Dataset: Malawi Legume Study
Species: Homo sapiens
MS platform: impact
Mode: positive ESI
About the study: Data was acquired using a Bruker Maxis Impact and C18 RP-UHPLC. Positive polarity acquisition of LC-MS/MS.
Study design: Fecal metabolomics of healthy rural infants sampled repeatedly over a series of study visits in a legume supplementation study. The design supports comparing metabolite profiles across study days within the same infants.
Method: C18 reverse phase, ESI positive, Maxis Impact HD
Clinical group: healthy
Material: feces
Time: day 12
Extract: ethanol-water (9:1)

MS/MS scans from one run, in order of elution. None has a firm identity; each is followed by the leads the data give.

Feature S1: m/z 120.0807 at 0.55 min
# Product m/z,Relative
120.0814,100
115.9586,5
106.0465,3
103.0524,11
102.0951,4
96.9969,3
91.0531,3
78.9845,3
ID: Tentative composition C8H10N+.

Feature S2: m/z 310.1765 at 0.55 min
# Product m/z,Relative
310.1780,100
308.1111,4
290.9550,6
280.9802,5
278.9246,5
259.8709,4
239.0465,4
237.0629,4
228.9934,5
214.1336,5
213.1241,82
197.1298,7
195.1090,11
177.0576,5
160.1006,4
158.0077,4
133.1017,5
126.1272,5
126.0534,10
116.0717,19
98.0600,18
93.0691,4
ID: Tentative composition C15H24N3O4+. Estimated probability 0.56.
Chance of each structure for C15H23N3O4 [M+H]+: Pro-Pro-Pro, O=C(O)C1CCCN1C(=O)C1CCCN1C(=O)C1CCCN1, p=0.30; CC(O)C1C(=O)N2CCCC2C(=O)N2CCCC2C(=O)N1C (in silico), p=0.04; other, p=0.66
Peak assignments: 93.0691: C7H9+; 98.0600: C5H8NO+; 116.0717: C5H10NO2+ loss of C10H14N2O2; 126.1272: C8H16N+ loss of C7H8N2O4; 133.1017: C10H13+ loss of C5H11N3O4; 197.1298: C10H17N2O2+ loss of C5H7NO2; 213.1241: C10H17N2O3+ loss of C5H7NO; 214.1336: C13H16N3+ loss of C2H8O4; 310.1780: C15H24N3O4+ precursor

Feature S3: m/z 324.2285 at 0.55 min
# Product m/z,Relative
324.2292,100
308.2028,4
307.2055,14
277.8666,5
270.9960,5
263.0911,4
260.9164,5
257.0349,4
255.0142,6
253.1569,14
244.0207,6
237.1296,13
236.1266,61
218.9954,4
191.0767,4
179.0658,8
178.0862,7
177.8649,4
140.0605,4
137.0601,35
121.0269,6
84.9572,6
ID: C17H30N3O3+; most likely C17H29N3O3 as [M+H]+. No structure assigned. Estimated probability 0.80.
Peak assignments: 137.0601: C8H9O2+ loss of C9H21N3O; 178.0862: C10H12NO2+ loss of C7H18N2O; 236.1266: C13H18NO3+ loss of C4H12N2; 324.2292: C17H30N3O3+ precursor

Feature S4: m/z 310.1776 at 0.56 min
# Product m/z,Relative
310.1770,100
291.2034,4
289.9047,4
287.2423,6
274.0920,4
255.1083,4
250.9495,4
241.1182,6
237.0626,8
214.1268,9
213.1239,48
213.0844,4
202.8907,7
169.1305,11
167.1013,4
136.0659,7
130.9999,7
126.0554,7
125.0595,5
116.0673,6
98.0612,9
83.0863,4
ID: C15H24N3O4+; most likely C15H23N3O4 as [M+H]+. No structure assigned. A better scan would help confirm this. Estimated probability 0.72.
Chance of each structure for C15H23N3O4 [M+H]+: Pro-Pro-Pro, O=C(O)C1CCCN1C(=O)C1CCCN1C(=O)C1CCCN1, p=0.16; other, p=0.84
Peak assignments: 83.0863: C6H11+; 98.0612: C5H8NO+; 125.0595: C7H9O2+ loss of C8H15N3O2; 126.0554: C6H8NO2+ loss of C9H16N2O2; 213.1239: C10H17N2O3+ loss of C5H7NO; 241.1182: C11H17N2O4+ loss of C4H7N; 310.1770: C15H24N3O4+ precursor

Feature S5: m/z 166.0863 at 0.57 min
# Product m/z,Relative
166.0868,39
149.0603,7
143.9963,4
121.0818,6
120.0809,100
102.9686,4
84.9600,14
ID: Likely Phenylalanine, NC(Cc1ccccc1)C(=O)O (C9H11NO2, [M+H]+). A better scan would help confirm this. Estimated probability 0.83.
Chance of each structure for C9H11NO2 [M+H]+: Phenylalanine, NC(Cc1ccccc1)C(=O)O, p=0.83; other, p=0.17
Peak assignments: 120.0809: C8H10N+ phenylalanine immonium; 149.0603: C9H9O2+ loss of NH3; 166.0868: C9H12NO2+ precursor

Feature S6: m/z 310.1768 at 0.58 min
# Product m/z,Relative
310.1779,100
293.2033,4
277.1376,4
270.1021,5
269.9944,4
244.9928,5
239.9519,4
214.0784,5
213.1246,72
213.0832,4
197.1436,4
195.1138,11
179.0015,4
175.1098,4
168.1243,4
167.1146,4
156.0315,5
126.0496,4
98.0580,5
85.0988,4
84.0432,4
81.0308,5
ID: Tentative composition C15H24N3O4+. Estimated probability 0.55.
Chance of each structure for C15H23N3O4 [M+H]+: Pro-Pro-Pro, O=C(O)C1CCCN1C(=O)C1CCCN1C(=O)C1CCCN1, p=0.39; other, p=0.61
Peak assignments: 84.0432: C4H6NO+; 195.1138: C10H15N2O2+ loss of C5H9NO2; 213.1246: C10H17N2O3+ loss of C5H7NO; 310.1779: C15H24N3O4+ precursor

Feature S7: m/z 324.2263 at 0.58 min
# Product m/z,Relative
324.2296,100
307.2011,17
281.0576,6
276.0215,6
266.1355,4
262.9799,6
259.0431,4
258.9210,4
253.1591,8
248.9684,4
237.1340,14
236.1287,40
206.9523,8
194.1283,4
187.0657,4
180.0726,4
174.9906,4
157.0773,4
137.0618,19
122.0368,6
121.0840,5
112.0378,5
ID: Tentative composition C17H30N3O3+. A better scan would help confirm this.

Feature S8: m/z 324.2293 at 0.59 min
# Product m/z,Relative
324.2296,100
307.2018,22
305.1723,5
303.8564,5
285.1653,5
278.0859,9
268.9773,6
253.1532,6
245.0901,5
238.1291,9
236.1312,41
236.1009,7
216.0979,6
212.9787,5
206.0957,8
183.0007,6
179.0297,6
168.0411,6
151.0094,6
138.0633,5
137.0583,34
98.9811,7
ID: Tentative composition C17H30N3O3+. A better scan would help confirm this.

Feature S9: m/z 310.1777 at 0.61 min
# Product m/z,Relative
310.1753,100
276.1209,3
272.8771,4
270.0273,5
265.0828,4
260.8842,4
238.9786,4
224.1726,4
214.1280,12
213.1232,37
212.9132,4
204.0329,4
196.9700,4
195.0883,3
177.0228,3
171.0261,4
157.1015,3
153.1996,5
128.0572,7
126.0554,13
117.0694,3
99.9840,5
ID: C15H24N3O4+; most likely C15H23N3O4 as [M+H]+. No structure assigned. A better scan would help confirm this. Estimated probability 0.75.
Chance of each structure for C15H23N3O4 [M+H]+: Pro-Pro-Pro, O=C(O)C1CCCN1C(=O)C1CCCN1C(=O)C1CCCN1, p=0.16; other, p=0.84
Peak assignments: 117.0694: C9H9+ loss of C6H15N3O4; 126.0554: C6H8NO2+ loss of C9H16N2O2; 157.1015: C12H13+ loss of C3H11N3O4; 213.1232: C10H17N2O3+ loss of C5H7NO; 310.1753: C15H24N3O4+ precursor

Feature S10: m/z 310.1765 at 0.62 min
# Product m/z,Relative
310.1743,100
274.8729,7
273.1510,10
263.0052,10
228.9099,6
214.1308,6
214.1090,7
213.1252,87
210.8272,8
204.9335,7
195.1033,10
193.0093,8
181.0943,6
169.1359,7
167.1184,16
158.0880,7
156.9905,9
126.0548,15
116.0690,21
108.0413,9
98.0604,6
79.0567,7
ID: C15H24N3O4+; most likely C15H23N3O4 as [M+H]+. No structure assigned. Estimated probability 0.75.
Chance of each structure for C15H23N3O4 [M+H]+: Pro-Pro-Pro, O=C(O)C1CCCN1C(=O)C1CCCN1C(=O)C1CCCN1, p=0.39; CC(O)C1C(=O)N2CCCC2C(=O)N2CCCC2C(=O)N1C (in silico), p=0.04; other, p=0.57
Peak assignments: 98.0604: C5H8NO+; 126.0548: C6H8NO2+ loss of C9H16N2O2; 167.1184: C9H15N2O+ loss of C6H9NO3; 213.1252: C10H17N2O3+ loss of C5H7NO; 214.1090: C10H16NO4+ loss of C5H8N2; 310.1743: C15H24N3O4+ precursor

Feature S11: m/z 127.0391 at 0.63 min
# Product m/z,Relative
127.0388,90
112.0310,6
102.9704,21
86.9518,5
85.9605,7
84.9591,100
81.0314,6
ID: Tentative composition C6H7O3+. The call may need more than this one scan. Some main peaks are unassigned, so the spectrum may be mixed.

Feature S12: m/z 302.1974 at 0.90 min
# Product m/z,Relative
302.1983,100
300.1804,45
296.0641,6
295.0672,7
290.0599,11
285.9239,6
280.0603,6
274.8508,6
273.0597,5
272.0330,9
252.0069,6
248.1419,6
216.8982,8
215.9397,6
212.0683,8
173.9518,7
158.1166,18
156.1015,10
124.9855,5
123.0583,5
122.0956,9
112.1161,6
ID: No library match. Tentative formulas, best first: C15H28NO5+ (34% of fragment height).

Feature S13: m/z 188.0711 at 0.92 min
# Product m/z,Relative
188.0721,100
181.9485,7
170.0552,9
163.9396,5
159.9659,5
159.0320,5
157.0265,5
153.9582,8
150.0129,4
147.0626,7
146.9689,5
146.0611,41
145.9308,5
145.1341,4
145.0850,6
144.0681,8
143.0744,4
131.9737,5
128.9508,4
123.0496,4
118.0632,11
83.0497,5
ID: Composition C11H10NO2+; not identified further.

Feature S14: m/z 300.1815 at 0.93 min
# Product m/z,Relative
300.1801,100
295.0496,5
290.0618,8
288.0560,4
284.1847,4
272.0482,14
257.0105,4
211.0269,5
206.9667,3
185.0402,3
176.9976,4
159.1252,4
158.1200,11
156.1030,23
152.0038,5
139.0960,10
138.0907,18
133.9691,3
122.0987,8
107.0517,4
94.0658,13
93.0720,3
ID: Composition C15H26NO5+; not identified further.

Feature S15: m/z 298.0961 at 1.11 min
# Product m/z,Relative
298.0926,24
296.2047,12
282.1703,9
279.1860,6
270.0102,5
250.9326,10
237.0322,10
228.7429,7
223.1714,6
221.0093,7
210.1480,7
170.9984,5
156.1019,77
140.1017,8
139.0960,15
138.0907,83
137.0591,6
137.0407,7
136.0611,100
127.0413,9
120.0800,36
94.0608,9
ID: [M+H]+ of C11H15N5O3S; best candidate, uncertain: 5'-methylthioadenosine, CSCC1OC(n2cnc3c(N)ncnc32)C(O)C1O. A better scan would help confirm this. Estimated probability 0.56.
Chance of each structure for C11H15N5O3S [M+H]+: 5'-methylthioadenosine, CSCC1OC(n2cnc3c(N)ncnc32)C(O)C1O, p=0.56; CSC1C(O)C(CO)OC1n1cnc2c(N)ncnc21, p=0.03; CC1(n2cnc3c(N)ncnc32)OC(CO)C(O)C1S, p=0.03; other, p=0.38
Peak assignments: 120.0800: C8H10N+ loss of C3H6N4O3S; 136.0611: C5H6N5+ loss of C6H10O3S; 137.0591: C8H9O2+ loss of C3H7N5OS; 138.0907: C8H12NO+ loss of C3H4N4O2S; 156.1019: C8H14NO2+ loss of C3H2N4OS; 237.0322: C10H9N2O3S+ loss of CH7N3

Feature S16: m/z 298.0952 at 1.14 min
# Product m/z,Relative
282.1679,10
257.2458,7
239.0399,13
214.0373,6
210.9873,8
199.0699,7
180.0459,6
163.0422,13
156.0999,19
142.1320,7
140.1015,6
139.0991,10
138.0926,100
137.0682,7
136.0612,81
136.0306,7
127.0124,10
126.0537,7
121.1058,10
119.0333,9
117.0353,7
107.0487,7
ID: Tentatively 5'-methylthioadenosine, CSCC1OC(n2cnc3c(N)ncnc32)C(O)C1O or a related isomer (C11H15N5O3S, [M+H]+). A better scan would help confirm this. Estimated probability 0.50.
Chance of each structure for C11H15N5O3S [M+H]+: 5'-methylthioadenosine, CSCC1OC(n2cnc3c(N)ncnc32)C(O)C1O, p=0.21; CSC1C(O)C(CO)OC1n1cnc2c(N)ncnc21, p=0.07; 2-(6-aminopurin-9-yl)-5-(2-sulfanylethyl)oxolane-3,4-diol, Nc1ncnc2c1ncn2C1OC(CCS)C(O)C1O, p=0.03; other, p=0.69
Peak assignments: 107.0487: C7H7O+ loss of C4H9N5O2S; 136.0612: C5H6N5+ loss of C6H10O3S; 138.0926: C8H12NO+ loss of C3H4N4O2S; 163.0422: C6H11O3S+ loss of C5H5N5

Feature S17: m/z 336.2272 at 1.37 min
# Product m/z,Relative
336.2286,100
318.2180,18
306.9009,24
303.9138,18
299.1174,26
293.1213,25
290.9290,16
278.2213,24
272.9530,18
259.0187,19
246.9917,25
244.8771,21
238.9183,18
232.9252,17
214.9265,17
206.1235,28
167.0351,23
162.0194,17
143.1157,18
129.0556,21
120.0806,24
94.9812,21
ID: Tentative composition C18H30N3O3+. A better scan would help confirm this. Some main peaks are unassigned, so the spectrum may be mixed.

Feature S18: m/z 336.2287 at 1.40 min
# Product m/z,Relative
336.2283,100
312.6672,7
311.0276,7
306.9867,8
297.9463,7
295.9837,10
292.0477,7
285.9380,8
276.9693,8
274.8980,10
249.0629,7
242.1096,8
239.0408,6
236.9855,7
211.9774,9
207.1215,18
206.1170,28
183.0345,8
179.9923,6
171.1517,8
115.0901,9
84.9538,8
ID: Composition C18H30N3O3+; not identified further. A better scan would help confirm this.

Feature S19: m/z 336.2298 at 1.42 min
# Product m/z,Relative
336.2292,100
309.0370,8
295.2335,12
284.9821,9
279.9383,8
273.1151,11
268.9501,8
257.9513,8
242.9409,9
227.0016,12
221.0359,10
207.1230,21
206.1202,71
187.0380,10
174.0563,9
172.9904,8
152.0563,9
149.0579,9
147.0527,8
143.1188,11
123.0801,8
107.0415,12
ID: Composition C18H30N3O3+; not identified further. A better scan would help confirm this. Some main peaks are unassigned, so the spectrum may be mixed.

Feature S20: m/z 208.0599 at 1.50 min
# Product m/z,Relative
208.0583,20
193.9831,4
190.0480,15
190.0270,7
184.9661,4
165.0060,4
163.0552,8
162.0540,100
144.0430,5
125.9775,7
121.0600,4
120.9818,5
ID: C10H10NO4+; most likely C10H9NO4 as [M+H]+. No structure assigned. A better scan would help confirm this. Estimated probability 0.92.
Peak assignments: 162.0540: C9H8NO2+ loss of CH2O2; 208.0583: C10H10NO4+ precursor

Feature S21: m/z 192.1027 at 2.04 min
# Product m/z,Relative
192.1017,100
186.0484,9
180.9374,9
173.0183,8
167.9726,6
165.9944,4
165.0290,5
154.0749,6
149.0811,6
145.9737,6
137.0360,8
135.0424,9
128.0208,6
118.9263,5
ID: Tentative composition C11H14NO2+. A better scan would help confirm this.

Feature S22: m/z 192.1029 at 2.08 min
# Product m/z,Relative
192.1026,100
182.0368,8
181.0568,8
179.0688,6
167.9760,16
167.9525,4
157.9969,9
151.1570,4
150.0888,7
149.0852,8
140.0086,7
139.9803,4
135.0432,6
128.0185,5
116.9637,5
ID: Tentative composition C11H14NO2+. A better scan would help confirm this.
